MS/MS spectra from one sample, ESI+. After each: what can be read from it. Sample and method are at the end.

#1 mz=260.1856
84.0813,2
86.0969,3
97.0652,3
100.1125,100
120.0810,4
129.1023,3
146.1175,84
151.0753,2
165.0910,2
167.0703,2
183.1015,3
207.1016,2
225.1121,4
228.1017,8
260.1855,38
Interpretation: Best ion formula, uncertain: C13H26NO4+. Class: Carboxylic acids and derivatives. Confidence 0.82. RT 4.7 min.
Annotated peaks: 100.1125 C6H14N+ | 146.1175 C7H16NO2+ | 260.1855 precursor

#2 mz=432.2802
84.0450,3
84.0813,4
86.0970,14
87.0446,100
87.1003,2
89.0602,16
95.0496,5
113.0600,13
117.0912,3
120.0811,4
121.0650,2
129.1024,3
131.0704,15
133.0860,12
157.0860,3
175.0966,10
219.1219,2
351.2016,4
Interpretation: [M+NH4]+ of C18H38O10, probably Nonaethylene glycol, OCCOCCOCCOCCOCCOCCOCCOCCOCCO. Confidence 0.77. RT 4.5 min.
Annotated peaks: 87.0446 C4H7O2+ | 89.0602 C4H9O2+ from *CCOCCO | 95.0496 C6H7O+ | 113.0600 C6H9O2+ | 131.0704 C6H11O3+ | 175.0966 C8H15O4+ | 351.2016 C16H31O8+
Chance of each structure for C18H38O10 [M+NH4]+: Nonaethylene glycol, OCCOCCOCCOCCOCCOCCOCCOCCOCCO (0.77) | none of these (0.23)

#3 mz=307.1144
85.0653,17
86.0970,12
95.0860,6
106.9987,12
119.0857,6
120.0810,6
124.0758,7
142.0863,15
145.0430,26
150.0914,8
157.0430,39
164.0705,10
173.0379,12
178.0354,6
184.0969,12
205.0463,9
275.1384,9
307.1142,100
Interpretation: Ranked ion formulas (unconfirmed): C12H23N2O3S2+ (92% of fragment height). If right, neutral C12H22N2O3S2, [M+H]+. If C12H23N2O3S2+: fragment formulas: 205.0463 C7H13N2OS2+, 184.0969 C9H14NO3+, 178.0354 C6H12NOS2+, 173.0379 C6H9N2O2S+, 164.0705 C9H10NO2+, 157.0430 C6H9N2OS+, 150.0914 C9H12NO+, 145.0430 C5H9N2OS+, 142.0863 C7H12NO2+, 124.0758 C7H10NO+, 120.0810 C8H10N+, 119.0857 C9H11+, 106.9987 C3H7S2+, 95.0860 C7H11+, 86.0970 C5H12N+, 85.0653 C5H9O+. RT 4.6 min.

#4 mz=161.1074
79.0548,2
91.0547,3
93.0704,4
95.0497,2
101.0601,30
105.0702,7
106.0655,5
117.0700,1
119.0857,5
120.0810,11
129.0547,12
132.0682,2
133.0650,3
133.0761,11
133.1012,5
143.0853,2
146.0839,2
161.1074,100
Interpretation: Best ion formula, uncertain: C10H13N2+. RT 4.6 min.

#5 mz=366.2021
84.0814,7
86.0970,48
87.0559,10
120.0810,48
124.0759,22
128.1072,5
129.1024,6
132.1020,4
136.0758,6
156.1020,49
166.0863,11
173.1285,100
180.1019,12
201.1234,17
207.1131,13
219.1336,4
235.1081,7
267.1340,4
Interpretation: Tentatively Ser-Leu-Phe, CC(C)CC(NC(=O)C(N)CO)C(=O)NC(Cc1ccccc1)C(=O)O or a related isomer (C18H27N3O5, [M+H]+). Confidence 0.52. RT 4.7 min.
Annotated peaks: 84.0814 C5H10N+ | 86.0970 C5H12N+ | 87.0559 C3H7N2O+ | 120.0810 C8H10N+ | 124.0759 C7H10NO+ | 128.1072 C7H14NO+ | 129.1024 C6H13N2O+ | 132.1020 C6H14NO2+ | 136.0758 C8H10NO+ | 156.1020 C8H14NO2+ | 166.0863 C9H12NO2+ | 173.1285 C8H17N2O2+ | 180.1019 C10H14NO2+ | 201.1234 C9H17N2O3+ | 207.1131 C11H15N2O2+ | 219.1336 C9H19N2O4+ | 235.1081 C12H15N2O3+ | 267.1340 C13H19N2O4+
Chance of each structure for C18H27N3O5 [M+H]+: Ser-Leu-Phe, CC(C)CC(NC(=O)C(N)CO)C(=O)NC(Cc1ccccc1)C(=O)O (0.25) | Ser-Ile-Phe, CCC(C)C(NC(=O)C(N)CO)C(=O)NC(Cc1ccccc1)C(=O)O (0.07) | none of these (0.68)

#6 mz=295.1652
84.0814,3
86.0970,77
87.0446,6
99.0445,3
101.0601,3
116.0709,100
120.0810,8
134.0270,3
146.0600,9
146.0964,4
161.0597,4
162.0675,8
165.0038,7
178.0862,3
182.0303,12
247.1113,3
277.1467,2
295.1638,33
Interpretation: Best ion formula, uncertain: C15H23N2O4+. This ion alone may not settle the call. Confidence 0.75. RT 4.6 min.
Annotated peaks: 86.0970 C5H12N+ | 87.0446 C4H7O2+ | 116.0709 C5H10NO2+ | 120.0810 C8H10N+ | 146.0600 C9H8NO+ | 295.1638 precursor

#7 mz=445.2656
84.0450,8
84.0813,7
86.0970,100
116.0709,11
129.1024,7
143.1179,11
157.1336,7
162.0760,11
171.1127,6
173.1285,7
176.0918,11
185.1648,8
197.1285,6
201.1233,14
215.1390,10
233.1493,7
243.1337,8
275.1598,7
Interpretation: C20H37N4O7+; most likely C20H36N4O7 as [M+H]+. No structure assigned. Confidence 0.80. RT 4.5 min.
Annotated peaks: 84.0450 C4H6NO+ | 84.0813 C5H10N+ | 86.0970 C5H12N+ | 116.0709 C5H10NO2+ | 129.1024 C6H13N2O+ | 143.1179 C7H15N2O+ | 157.1336 C8H17N2O+ | 162.0760 C6H12NO4+ | 171.1127 C8H15N2O2+ | 173.1285 C8H17N2O2+ | 176.0918 C7H14NO4+ | 185.1648 C10H21N2O+ | 197.1285 C10H17N2O2+ | 201.1233 C9H17N2O3+ | 215.1390 C10H19N2O3+ | 233.1493 C10H21N2O4+ | 243.1337 C11H19N2O4+ | 275.1598 C12H23N2O5+

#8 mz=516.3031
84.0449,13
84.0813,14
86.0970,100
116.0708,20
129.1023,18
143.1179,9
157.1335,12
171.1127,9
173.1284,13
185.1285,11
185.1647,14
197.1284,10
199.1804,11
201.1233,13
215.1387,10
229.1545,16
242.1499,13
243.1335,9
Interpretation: Best ion formula, uncertain: C23H42N5O8+. This scan alone may not settle the call. Confidence 0.81. RT 4.3 min.
Annotated peaks: 84.0449 C4H6NO+ | 84.0813 C5H10N+ | 86.0970 C5H12N+ | 116.0708 C5H10NO2+ | 129.1023 C6H13N2O+ | 143.1179 C7H15N2O+ | 157.1335 C8H17N2O+ | 171.1127 C8H15N2O2+ | 173.1284 C8H17N2O2+ | 185.1285 C9H17N2O2+ | 185.1647 C10H21N2O+ | 197.1284 C10H17N2O2+ | 199.1804 C11H23N2O+ | 201.1233 C9H17N2O3+ | 215.1387 C10H19N2O3+ | 229.1545 C11H21N2O3+ | 242.1499 C11H20N3O3+ | 243.1335 C11H19N2O4+

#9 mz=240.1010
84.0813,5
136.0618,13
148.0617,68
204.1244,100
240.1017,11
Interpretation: Best ion formula, uncertain: C10H15ClN5+. Confidence 0.69. RT 4.4 min.
Annotated peaks: 84.0813 C5H10N+ | 136.0618 C5H6N5+ | 148.0617 C6H6N5+ | 204.1244 C10H14N5+ | 240.1017 precursor

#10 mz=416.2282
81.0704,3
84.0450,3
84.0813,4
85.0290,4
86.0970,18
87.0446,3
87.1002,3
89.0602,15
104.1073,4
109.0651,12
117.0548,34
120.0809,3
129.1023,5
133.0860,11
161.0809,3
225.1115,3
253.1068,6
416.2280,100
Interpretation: Small ions: 161.0809 C7H13O4+, 129.1023 C6H13N2O+, 120.0809 C8H10N+, 117.0548 C5H9O3+, 109.0651 C7H9O+, 104.1073 C5H14NO+, 89.0602 C4H9O2+, 87.0446 C4H7O2+, 86.0970 C5H12N+, 85.0290 C4H5O2+, 84.0813 C5H10N+, 81.0704 C6H9+. Often a marker: 89.0602 (polyethylene glycol unit), 86.0970 (leucine or isoleucine immonium); isomers are possible. Ranked ion formulas (unconfirmed): C20H34NO8+ (81% of fragment height). RT 4.4 min.

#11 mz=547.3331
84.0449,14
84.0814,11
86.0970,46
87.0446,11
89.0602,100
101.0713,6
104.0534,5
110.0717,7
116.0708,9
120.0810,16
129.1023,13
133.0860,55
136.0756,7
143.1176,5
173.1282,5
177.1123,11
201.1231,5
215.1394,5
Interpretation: Small ions: 143.1176 C7H15N2O+, 136.0756 C8H10NO+, 129.1023 C6H13N2O+, 120.0810 C8H10N+, 116.0708 C5H10NO2+, 110.0717 C5H8N3+, 101.0713 C4H9N2O+, 89.0602 C4H9O2+, 87.0446 C4H7O2+, 86.0970 C5H12N+, 84.0449 C4H6NO+. Often a marker: 120.0810 (phenylalanine immonium), 89.0602 (polyethylene glycol unit), 86.0970 (leucine or isoleucine immonium); isomers are possible. RT 4.4 min.

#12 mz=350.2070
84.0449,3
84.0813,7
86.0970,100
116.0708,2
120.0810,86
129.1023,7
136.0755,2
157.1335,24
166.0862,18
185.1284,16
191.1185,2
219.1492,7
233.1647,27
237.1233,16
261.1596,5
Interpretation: Tentatively Phe-Ile-Ala, CCC(C)C(NC(=O)C(N)Cc1ccccc1)C(=O)NC(C)C(=O)O or a related isomer (C18H27N3O4, [M+H]+). Class: Polypeptides. Confidence 0.51. RT 4.4 min.
Annotated peaks: 84.0813 C5H10N+ | 86.0970 C5H12N+ | 120.0810 C8H10N+ | 129.1023 C6H13N2O+ | 157.1335 C8H17N2O+ | 166.0862 C9H12NO2+ | 185.1284 C9H17N2O2+ | 219.1492 C13H19N2O+ | 233.1647 C14H21N2O+ | 237.1233 C12H17N2O3+ | 261.1596 C15H21N2O2+
Chance of each structure for C18H27N3O4 [M+H]+: Phe-Ile-Ala, CCC(C)C(NC(=O)C(N)Cc1ccccc1)C(=O)NC(C)C(=O)O (0.06) | Leu-Phe-Ala, CC(C)CC(N)C(=O)NC(Cc1ccccc1)C(=O)NC(C)C(=O)O (0.06) | Ile-Phe-Ala, CCC(C)C(N)C(=O)NC(Cc1ccccc1)C(=O)NC(C)C(=O)O (0.04) | Phe-Ala-Ile, CCC(C)C(NC(=O)C(C)NC(=O)C(N)Cc1ccccc1)C(=O)O (0.03) | none of these (0.81)

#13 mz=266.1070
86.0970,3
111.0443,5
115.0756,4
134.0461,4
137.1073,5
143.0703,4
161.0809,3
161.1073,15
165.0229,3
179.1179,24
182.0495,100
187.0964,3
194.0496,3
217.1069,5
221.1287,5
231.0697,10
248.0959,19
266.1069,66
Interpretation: Tentatively CSc1nc(NCC=C(C)CO)c2[nH]cnc2n1 (C11H15N5OS, [M+H]+). Confidence 0.51. RT 4.6 min.
Annotated peaks: 137.1073 C8H13N2+ | 161.1073 C10H13N2+ | 179.1179 C10H15N2O+ | 182.0495 C6H8N5S+ | 231.0697 C11H11N4S+ | 248.0959 C11H14N5S+ | 266.1069 precursor
Chance of each structure for C11H15N5OS [M+H]+: CSc1nc(NCC=C(C)CO)c2[nH]cnc2n1 (0.51) | none of these (0.49)

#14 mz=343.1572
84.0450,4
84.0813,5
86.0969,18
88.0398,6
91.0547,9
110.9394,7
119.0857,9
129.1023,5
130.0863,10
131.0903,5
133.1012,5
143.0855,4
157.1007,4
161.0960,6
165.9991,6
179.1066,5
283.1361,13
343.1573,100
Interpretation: Precursor loses C2H4O2 to 283.1361. Small ions: 161.0960 C11H13O+, 143.0855 C11H11+, 130.0863 C6H12NO2+, 129.1023 C6H13N2O+, 119.0857 C9H11+, 91.0547 C7H7+, 88.0398 C3H6NO2+, 86.0969 C5H12N+, 84.0813 C5H10N+, 84.0450 C4H6NO+. Often a marker: 91.0547 (benzyl or tropylium), 86.0969 (leucine or isoleucine immonium), 84.0813 (lysine or pipecolate immonium); isomers are possible. RT 4.4 min.

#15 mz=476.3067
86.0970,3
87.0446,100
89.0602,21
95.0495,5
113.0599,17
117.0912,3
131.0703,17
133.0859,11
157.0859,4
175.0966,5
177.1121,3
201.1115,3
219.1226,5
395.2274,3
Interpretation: [M+NH4]+ of C20H42O11, probably decaethylene glycol, OCCOCCOCCOCCOCCOCCOCCOCCOCCOCCO. Class: Organooxygen compounds. Confidence 0.73. RT 4.7 min.
Annotated peaks: 87.0446 C4H7O2+ | 89.0602 C4H9O2+ from *CCOCCO | 95.0495 C6H7O+ | 113.0599 C6H9O2+ | 131.0703 C6H11O3+ | 175.0966 C8H15O4+ | 219.1226 C10H19O5+
Chance of each structure for C20H42O11 [M+NH4]+: decaethylene glycol, OCCOCCOCCOCCOCCOCCOCCOCCOCCOCCO (0.73) | COC(COCCOCCOCCOCCOCCOCCOCCOCCO)OC (0.03) | none of these (0.24)

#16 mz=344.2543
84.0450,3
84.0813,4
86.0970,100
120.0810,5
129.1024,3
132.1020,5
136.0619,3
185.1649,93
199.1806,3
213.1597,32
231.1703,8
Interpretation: Tentatively Val-Leu-Ile, CCC(C)C(NC(=O)C(CC(C)C)NC(=O)C(N)C(C)C)C(=O)O or a related isomer (C17H33N3O4, [M+H]+). Class: Polypeptides. Confidence 0.51. RT 4.6 min.
Annotated peaks: 86.0970 C5H12N+ | 120.0810 C8H10N+ | 132.1020 C6H14NO2+ | 185.1649 C10H21N2O+ | 213.1597 C11H21N2O2+ | 231.1703 C11H23N2O3+

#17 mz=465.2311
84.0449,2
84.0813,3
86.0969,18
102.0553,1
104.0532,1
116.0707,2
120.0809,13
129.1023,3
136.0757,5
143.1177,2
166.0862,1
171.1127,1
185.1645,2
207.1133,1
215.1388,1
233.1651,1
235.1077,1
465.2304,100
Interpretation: Small ions: 171.1127 C8H15N2O2+, 143.1177 C7H15N2O+, 136.0757 C8H10NO+, 129.1023 C6H13N2O+, 120.0809 C8H10N+, 116.0707 C5H10NO2+, 102.0553 C4H8NO2+, 86.0969 C5H12N+, 84.0813 C5H10N+, 84.0449 C4H6NO+. Often a marker: 136.0757 (tyrosine immonium), 120.0809 (phenylalanine immonium), 86.0969 (leucine or isoleucine immonium); isomers are possible. RT 4.5 min.

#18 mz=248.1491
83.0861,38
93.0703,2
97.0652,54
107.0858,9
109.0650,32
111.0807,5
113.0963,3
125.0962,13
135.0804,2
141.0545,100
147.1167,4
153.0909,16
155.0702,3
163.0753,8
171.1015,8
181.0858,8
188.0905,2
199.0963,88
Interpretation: C11H22NO5+; most likely C11H18O5 as [M+NH4]+. No structure assigned. Confidence 0.99. RT 4.6 min.
Annotated peaks: 83.0861 C6H11+ | 97.0652 C6H9O+ | 107.0858 C8H11+ | 109.0650 C7H9O+ | 111.0807 C7H11O+ | 125.0962 C8H13O+ | 153.0909 C9H13O2+ | 163.0753 C10H11O2+ | 171.1015 C9H15O3+ | 181.0858 C10H13O3+ | 199.0963 C10H15O4+

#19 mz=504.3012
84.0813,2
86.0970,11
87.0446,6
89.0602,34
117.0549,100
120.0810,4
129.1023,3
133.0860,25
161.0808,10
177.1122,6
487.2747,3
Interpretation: [M+NH4]+ of C21H42O12, probably COC(=O)COCCOCCOCCOCCOCCOCCOCCOCCOCCO. Class: Carboxylic acids and derivatives. Confidence 0.77. RT 4.7 min.
Annotated peaks: 87.0446 C4H7O2+ | 89.0602 C4H9O2+ from *CCOCCO | 117.0549 C5H9O3+ | 161.0808 C7H13O4+ | 177.1122 C8H17O4+ from *CCOCCOCCOCCO
Chance of each structure for C21H42O12 [M+NH4]+: COC(=O)COCCOCCOCCOCCOCCOCCOCCOCCOCCO (0.77) | none of these (0.23)

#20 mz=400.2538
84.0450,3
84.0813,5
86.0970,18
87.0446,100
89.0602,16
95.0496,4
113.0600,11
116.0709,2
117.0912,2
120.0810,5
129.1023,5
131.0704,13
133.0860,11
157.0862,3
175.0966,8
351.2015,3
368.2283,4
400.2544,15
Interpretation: Best ion formula, uncertain: C17H38NO9+. This spectrum alone may not be enough to confirm it. Confidence 0.59. RT 4.6 min.
Annotated peaks: 87.0446 C4H7O2+ | 89.0602 C4H9O2+ | 113.0600 C6H9O2+ | 131.0704 C6H11O3+ | 175.0966 C8H15O4+ | 368.2283 C16H34NO8+ | 400.2544 precursor
Chance of each structure: COCCOCCOCCOCCOCCOCCOCCC(=O)OC as [M+NH4]+ (0.10) | CCOCCOCCOCCOCCOCCOCCOCC(=O)OC as [M+NH4]+ (0.03) | COCCOCCOCCOCCOCCOCCOCCOCCON as [M+H]+ (0.03) | none of these (0.84)

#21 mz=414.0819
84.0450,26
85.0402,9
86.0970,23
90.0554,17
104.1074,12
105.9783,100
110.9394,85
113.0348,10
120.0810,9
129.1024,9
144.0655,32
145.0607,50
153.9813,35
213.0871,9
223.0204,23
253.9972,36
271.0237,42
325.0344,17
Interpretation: C13H24N3O6S3+; most likely C13H23N3O6S3 as [M+H]+. No structure assigned. Confidence 0.79. RT 4.4 min.
Annotated peaks: 84.0450 C4H6NO+ | 85.0402 C3H5N2O+ | 86.0970 C5H12N+ | 90.0554 C3H8NO2+ | 104.1074 C5H14NO+ | 105.9783 C2H4NS2+ | 113.0348 C4H5N2O2+ | 120.0810 C8H10N+ | 129.1024 C6H13N2O+ | 144.0655 C6H10NO3+ | 145.0607 C5H9N2O3+ | 153.9813 C2H4NO5S+ | 213.0871 C9H13N2O4+ | 223.0204 C6H11N2O3S2+ | 253.9972 C7H12NO3S3+ | 271.0237 C7H15N2O3S3+ | 325.0344 C10H17N2O4S3+
Chance of each structure for C13H23N3O6S3 [M+H]+: COC(=O)CNC(=O)C(CSSSC)NC(=O)CCC(N)C(=O)OC (in silico) (0.14) | none of these (0.86)

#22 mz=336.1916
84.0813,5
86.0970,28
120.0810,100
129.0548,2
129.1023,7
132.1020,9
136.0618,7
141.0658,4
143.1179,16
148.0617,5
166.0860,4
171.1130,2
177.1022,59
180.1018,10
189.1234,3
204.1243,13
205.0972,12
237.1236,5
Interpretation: Tentatively Gly-Leu-Phe, CC(C)CC(NC(=O)CN)C(=O)NC(Cc1ccccc1)C(=O)O or a related isomer (C17H25N3O4, [M+H]+). Confidence 0.51. RT 4.6 min.
Annotated peaks: 84.0813 C5H10N+ | 86.0970 C5H12N+ | 120.0810 C8H10N+ | 129.1023 C6H13N2O+ | 132.1020 C6H14NO2+ | 143.1179 C7H15N2O+ | 177.1022 C10H13N2O+ | 180.1018 C10H14NO2+ | 205.0972 C11H13N2O2+ | 237.1236 C12H17N2O3+
Chance of each structure for C17H25N3O4 [M+H]+: Gly-Leu-Phe, CC(C)CC(NC(=O)CN)C(=O)NC(Cc1ccccc1)C(=O)O (0.29) | Gly-Phe-Leu, CC(C)CC(NC(=O)C(Cc1ccccc1)NC(=O)CN)C(=O)O (0.05) | Gly-Phe-Ile, CCC(C)C(NC(=O)C(Cc1ccccc1)NC(=O)CN)C(=O)O (0.05) | Gly-Ile-Phe, CCC(C)C(NC(=O)CN)C(=O)NC(Cc1ccccc1)C(=O)O (0.05) | none of these (0.56)

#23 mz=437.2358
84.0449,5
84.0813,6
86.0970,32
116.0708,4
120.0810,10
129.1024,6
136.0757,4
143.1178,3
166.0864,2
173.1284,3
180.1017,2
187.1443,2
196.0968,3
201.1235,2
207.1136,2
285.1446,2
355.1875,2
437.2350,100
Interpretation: Small ions: 173.1284 C8H17N2O2+, 166.0864 C9H12NO2+, 143.1178 C7H15N2O+, 136.0757 C8H10NO+, 129.1024 C6H13N2O+, 120.0810 C8H10N+, 116.0708 C5H10NO2+, 86.0970 C5H12N+, 84.0813 C5H10N+, 84.0449 C4H6NO+. Often a marker: 120.0810 (phenylalanine immonium), 86.0970 (leucine or isoleucine immonium), 84.0813 (lysine or pipecolate immonium); isomers are possible. RT 4.5 min.

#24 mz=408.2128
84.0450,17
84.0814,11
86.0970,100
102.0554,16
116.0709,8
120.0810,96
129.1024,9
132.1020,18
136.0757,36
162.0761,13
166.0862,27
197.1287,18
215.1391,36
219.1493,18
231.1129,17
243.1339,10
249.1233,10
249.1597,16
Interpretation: C20H30N3O6+; most likely C20H29N3O6 as [M+H]+. No structure assigned. Class: Polypeptides. Confidence 0.98. RT 4.6 min.
Annotated peaks: 84.0450 C4H6NO+ | 84.0814 C5H10N+ | 86.0970 C5H12N+ | 102.0554 C4H8NO2+ | 116.0709 C5H10NO2+ | 120.0810 C8H10N+ | 129.1024 C6H13N2O+ | 132.1020 C6H14NO2+ | 136.0757 C8H10NO+ | 162.0761 C6H12NO4+ | 166.0862 C9H12NO2+ | 197.1287 C10H17N2O2+ | 215.1391 C10H19N2O3+ | 219.1493 C13H19N2O+ | 231.1129 C13H15N2O2+ | 243.1339 C11H19N2O4+ | 249.1233 C13H17N2O3+ | 249.1597 C14H21N2O2+
Chance of each structure for C20H29N3O6 [M+H]+: Glu-Leu-Phe, CC(C)CC(NC(=O)C(N)CCC(=O)O)C(=O)NC(Cc1ccccc1)C(=O)O (0.08) | Glu-Ile-Phe, CCC(C)C(NC(=O)C(N)CCC(=O)O)C(=O)NC(Cc1ccccc1)C(=O)O (0.03) | none of these (0.89)

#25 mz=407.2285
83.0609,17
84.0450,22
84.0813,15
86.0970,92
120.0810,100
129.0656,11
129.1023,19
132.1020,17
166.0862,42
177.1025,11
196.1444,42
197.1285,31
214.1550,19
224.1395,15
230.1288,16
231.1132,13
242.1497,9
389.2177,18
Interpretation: Tentatively Gln-Leu-Phe, CC(C)CC(NC(=O)C(N)CCC(N)=O)C(=O)NC(Cc1ccccc1)C(=O)O or a related isomer (C20H30N4O5, [M+H]+). Class: Polypeptides. Confidence 0.52. RT 4.5 min.
Annotated peaks: 83.0609 C4H7N2+ | 84.0450 C4H6NO+ | 84.0813 C5H10N+ | 86.0970 C5H12N+ | 120.0810 C8H10N+ | 129.0656 C5H9N2O2+ | 129.1023 C6H13N2O+ | 132.1020 C6H14NO2+ | 166.0862 C9H12NO2+ | 177.1025 C10H13N2O+ | 196.1444 C10H18N3O+ | 197.1285 C10H17N2O2+ | 214.1550 C10H20N3O2+ | 224.1395 C11H18N3O2+ | 230.1288 C13H16N3O+ | 231.1132 C13H15N2O2+ | 242.1497 C11H20N3O3+ | 389.2177 C20H29N4O4+
Chance of each structure for C20H30N4O5 [M+H]+: Gln-Leu-Phe, CC(C)CC(NC(=O)C(N)CCC(N)=O)C(=O)NC(Cc1ccccc1)C(=O)O (0.21) | Gln-Ile-Phe, CCC(C)C(NC(=O)C(N)CCC(N)=O)C(=O)NC(Cc1ccccc1)C(=O)O (0.07) | none of these (0.72)

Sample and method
Source given for the study: environmental samples
Mass spectrometer: Q Exactive
Study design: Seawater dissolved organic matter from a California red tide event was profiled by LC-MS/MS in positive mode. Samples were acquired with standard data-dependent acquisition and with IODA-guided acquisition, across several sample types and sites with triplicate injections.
This injection: method: IODA acquisition, positive mode; material: seawater dissolved organic matter
Data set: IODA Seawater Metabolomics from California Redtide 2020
